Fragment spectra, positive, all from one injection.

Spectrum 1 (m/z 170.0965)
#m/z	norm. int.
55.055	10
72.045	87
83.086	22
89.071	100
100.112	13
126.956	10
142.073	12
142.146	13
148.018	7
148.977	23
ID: Composition C12H12N+; not identified further. This scan alone may not settle the call. Some main peaks are unassigned, so the spectrum may be mixed. RT 6.6 min.

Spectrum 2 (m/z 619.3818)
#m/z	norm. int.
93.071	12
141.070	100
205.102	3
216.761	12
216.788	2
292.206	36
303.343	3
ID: Fragments with one fitting formula: 141.070 C11H9+, 93.071 C7H9+. No confident formula. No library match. RT 6.6 min.

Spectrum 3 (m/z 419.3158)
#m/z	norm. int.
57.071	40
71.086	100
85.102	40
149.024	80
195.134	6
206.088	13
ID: Ion C26H43O4+, likely [M+H]+ of C26H42O4; structure open. Confidence 0.97. RT 6.6 min.
Peaks:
57.071 C4H9+
71.086 C5H11+
85.102 C6H13+
149.024 C8H5O3+
Possible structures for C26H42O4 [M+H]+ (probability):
0.30 Diisononyl phthalate, CC(C)CCCCCCOC(=O)c1ccccc1C(=O)OCCCCCCC(C)C
0.05 Bis(3,5,5-trimethylhexyl) phthalate, CC(CCOC(=O)c1ccccc1C(=O)OCCC(C)CC(C)(C)C)CC(C)(C)C
0.03 bis(2,4-dimethylheptyl) benzene-1,2-dicarboxylate, CCCC(C)CC(C)COC(=O)c1ccccc1C(=O)OCC(C)CC(C)CCC
0.62 other

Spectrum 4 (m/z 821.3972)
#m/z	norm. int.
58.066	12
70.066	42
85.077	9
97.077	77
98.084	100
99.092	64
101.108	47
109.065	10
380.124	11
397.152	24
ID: Tentatively COC1C=COC2(C)Oc3c(C)c(O)c4c(c3C2=O)C(=O)C(C=NN2CCN(C)CC2)=C(NC(=O)C(C)=CC=CC(C)C(O)C(C)C(O)C(C)C(OC(C)=O)C1C)C4=O (C43H56N4O12, [M+H]+). Confidence 0.63. RT 6.7 min.
Peaks:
58.066 C3H8N+
70.066 C4H8N+
85.077 C4H9N2+
97.077 C5H9N2+
99.092 C5H11N2+
101.108 C5H13N2+
109.065 C7H9O+
380.124 C20H18N3O5+
397.152 C20H21N4O5+
Possible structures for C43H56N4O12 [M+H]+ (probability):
0.63 COC1C=COC2(C)Oc3c(C)c(O)c4c(c3C2=O)C(=O)C(C=NN2CCN(C)CC2)=C(NC(=O)C(C)=CC=CC(C)C(O)C(C)C(O)C(C)C(OC(C)=O)C1C)C4=O
0.37 other

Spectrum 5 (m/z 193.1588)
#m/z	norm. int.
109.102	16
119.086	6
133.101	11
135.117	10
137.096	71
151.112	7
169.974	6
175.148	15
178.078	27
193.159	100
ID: Ion C13H21O+, likely [M+H]+ of C13H20O; structure open. Confidence 0.79. RT 6.7 min.
Peaks:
109.102 C8H13+ (C5H8O lost)
119.086 C9H11+ (C4H10O lost)
133.101 C10H13+ (C3H8O lost)
135.117 C10H15+ (C3H6O lost)
137.096 C9H13O+ (C4H8 lost)
151.112 C10H15O+ (C3H6 lost)
175.148 C13H19+ (H2O lost)
193.159 C13H21O+ precursor
Possible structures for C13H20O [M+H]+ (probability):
0.14 Ionone, CC(=O)C=CC1C(C)=CCCC1(C)C
0.05 3,5,5-trimethyl-6-(2-methylprop-1-enyl)cyclohex-3-en-1-one, CC(C)=CC1C(=O)CC(C)=CC1(C)C
0.04 C=C1CC(C)(C)C=C(CC(C)C)C1=O
0.04 Cycloionone, CC1=CC=C2C(C)(C)CCCC2(C)O1
0.73 other

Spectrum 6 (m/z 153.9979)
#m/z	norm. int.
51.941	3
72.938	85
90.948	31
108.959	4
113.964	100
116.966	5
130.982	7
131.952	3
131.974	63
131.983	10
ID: Reads as inorganic or metal-containing ion. Confidence 0.80. RT 6.7 min.

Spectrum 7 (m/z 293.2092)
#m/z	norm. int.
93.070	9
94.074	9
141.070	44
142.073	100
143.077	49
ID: Composition C21H26N+; not identified further. The selected precursor is its M+1 isotope peak. RT 6.7 min.

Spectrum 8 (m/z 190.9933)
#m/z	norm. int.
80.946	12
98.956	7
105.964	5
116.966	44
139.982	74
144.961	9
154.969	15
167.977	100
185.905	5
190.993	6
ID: Reads as inorganic or metal-containing ion. Confidence 0.80. RT 6.7 min.

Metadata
Instrument: Q Exactive HF
Study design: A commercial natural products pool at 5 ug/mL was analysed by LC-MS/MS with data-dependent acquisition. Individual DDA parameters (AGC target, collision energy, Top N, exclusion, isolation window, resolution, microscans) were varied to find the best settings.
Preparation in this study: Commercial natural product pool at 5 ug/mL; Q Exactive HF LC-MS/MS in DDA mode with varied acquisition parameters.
Method: DDA, monoisotopic selection off
Dose: 5 ug/mL
Material: commercial natural products pool
Title: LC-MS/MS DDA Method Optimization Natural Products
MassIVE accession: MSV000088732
